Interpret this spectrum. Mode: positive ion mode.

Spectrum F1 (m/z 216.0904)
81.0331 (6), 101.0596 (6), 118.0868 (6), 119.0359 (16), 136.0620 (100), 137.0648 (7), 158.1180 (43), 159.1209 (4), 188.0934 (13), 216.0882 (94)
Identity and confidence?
Ion formula probably C10H10N5O+. Observed at 3.6 min.
Possible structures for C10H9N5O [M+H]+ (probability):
  7-methyl-7,10-dihydropyrimido[2,1-f]purine-8-carbaldehyde, CC1C(C=O)=CNc2c3ncnc-3ncn21, p=0.07
  kinetin, c1coc(CNc2[nH]cnc3ncnc2-3)c1, p=0.04
  not listed, p=0.89
Annotated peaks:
  216.0882 precursor
  188.0934 C9H10N5+ loss of CO
  136.0620 C5H6N5+ loss of C5H4O
  119.0359 C5H3N4+ loss of C5H7NO
  81.0331 C5H5O+

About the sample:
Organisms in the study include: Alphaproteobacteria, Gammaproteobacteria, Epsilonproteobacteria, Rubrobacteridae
MS platform: maXis
This injection: extract: acetone extract of biomass; method: C18 reversed phase, positive ESI, maXis QToF; material: bacterial cells
Study: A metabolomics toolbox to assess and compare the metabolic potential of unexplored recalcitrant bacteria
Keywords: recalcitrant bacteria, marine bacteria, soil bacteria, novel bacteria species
